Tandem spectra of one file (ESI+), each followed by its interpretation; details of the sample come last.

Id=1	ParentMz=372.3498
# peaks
283.264; 100 (C18H35O2+)
284.266; 17
310.310; 42 (C20H40NO+)
311.313; 15
312.319; 3
313.277; 2
354.340; 8 (C22H44NO2+)
355.336; 3
372.347; 12 (precursor)
Assignment: Likely formula C22H45NO3 ([M+H]+, ion C22H46NO3+). Confidence 0.82. Eluted at 490 s.
Possible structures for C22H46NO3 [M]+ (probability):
  2-hexadecanoyloxyethyl-(2-hydroxyethyl)-dimethylazanium, CCCCCCCCCCCCCCCC(=O)OCC[N+](C)(C)CCO, p=0.11
  none of these, p=0.89

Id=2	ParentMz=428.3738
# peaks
309.279; 100 (C20H37O2+)
310.282; 23
311.283; 3
428.373; 11 (precursor)
Assignment: Tentatively CCCCCCCCC=CCCCCCCCC(=O)OCC[N+](C)(CCO)CCO or a related isomer (C25H50NO4, [M]+). Confidence 0.59. Eluted at 492 s.
Possible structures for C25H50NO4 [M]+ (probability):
  CCCCCCCCC=CCCCCCCCC(=O)OCC[N+](C)(CCO)CCO, p=0.59
  none of these, p=0.41

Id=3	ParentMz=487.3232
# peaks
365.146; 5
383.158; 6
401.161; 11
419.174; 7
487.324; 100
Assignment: Ion formula probably C24H48NaO8+. Another ion of the same compound would help confirm this. Eluted at 492 s.

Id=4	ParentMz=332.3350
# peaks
91.055; 17 (C7H7+)
92.058; 2
240.270; 100 (C16H34N+)
241.272; 14
332.333; 70 (precursor)
Assignment: Tentatively dodecyl-[(4-ethylphenyl)methyl]-dimethylazanium, CCCCCCCCCCCC[N+](C)(C)Cc1ccc(CC)cc1 or a related isomer (C23H42N, [M]+). A better scan would help confirm this. Confidence 0.50. Eluted at 494 s.
Possible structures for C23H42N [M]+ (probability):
  dodecyl-[(4-ethylphenyl)methyl]-dimethylazanium, CCCCCCCCCCCC[N+](C)(C)Cc1ccc(CC)cc1, p=0.50
  none of these, p=0.50

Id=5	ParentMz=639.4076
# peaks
155.072; 1 (C8H11O3+)
271.157; 1 (C14H23O5+)
553.291; 1
639.407; 100 (precursor)
Assignment: [M+Na]+ of C33H60O10; best candidate, uncertain: Nonoxynol-9, CCCCCCCCCc1ccc(OCCOCCOCCOCCOCCOCCOCCOCCOCCO)cc1. A better scan would help confirm this. Confidence 0.54. Eluted at 498 s.
Possible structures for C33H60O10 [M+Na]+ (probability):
  Nonoxynol-9, CCCCCCCCCc1ccc(OCCOCCOCCOCCOCCOCCOCCOCCOCCO)cc1, p=0.54
  CCCCCCCCCOCCOCCOCCOCCOCCOCCOCCOCCOCCOc1ccccc1, p=0.05
  CCCCCCCCCc1ccccc1OCCOCCOCCOCCOCCOCCOCCOCCOCCO, p=0.05
  none of these, p=0.36

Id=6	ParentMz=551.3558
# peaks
127.038; 2
171.061; 2 (C6H12NaO4+)
465.243; 3 (C23H38NaO8+)
466.249; 2
551.356; 100 (precursor)
Assignment: Likely formula C29H52O8 ([M+Na]+, ion C29H52NaO8+). A better scan would help confirm this. Confidence 0.74. Eluted at 499 s.
Possible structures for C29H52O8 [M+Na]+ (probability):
  CCCCCCC(C)(C)c1ccc(OCCOCCOCCOCCOCCOCCOCCO)cc1, p=0.33
  none of these, p=0.67

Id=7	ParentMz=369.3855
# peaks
324.328; 100 (C21H42NO+)
325.331; 18
326.334; 3
369.385; 18 (precursor)
Assignment: Ion formula probably C23H49N2O+. Confidence 0.80. Eluted at 508 s.
Possible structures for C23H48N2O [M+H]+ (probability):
  Stearamidopropyl dimethylamine, CCCCCCCCCCCCCCCCCC(=O)NCCCN(C)C, p=0.33
  N-[3-(dimethylamino)propyl]-16-methylheptadecanamide, CC(C)CCCCCCCCCCCCCCC(=O)NCCCN(C)C, p=0.16
  N-[1-(dimethylamino)propan-2-yl]octadecanamide, CCCCCCCCCCCCCCCCCC(=O)NC(C)CN(C)C, p=0.03
  none of these, p=0.48

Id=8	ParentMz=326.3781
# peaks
184.206; 5 (C12H26N+)
186.222; 27 (C12H28N+)
326.378; 100 (precursor)
Assignment: Likely Didecyl-dimethylammonium, CCCCCCCCCC[N+](C)(C)CCCCCCCCCC or a close isomer (C22H48N, [M]+). Class: Organonitrogen compounds. A better scan would help confirm this. Confidence 0.80. Eluted at 521 s.
Possible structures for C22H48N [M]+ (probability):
  Didecyl-dimethylammonium, CCCCCCCCCC[N+](C)(C)CCCCCCCCCC, p=0.80
  none of these, p=0.20

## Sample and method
Organism listed for the study: Homo sapiens
Mass spectrometer: maXis
This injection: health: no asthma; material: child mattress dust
Dataset: Mattress Dust
Repository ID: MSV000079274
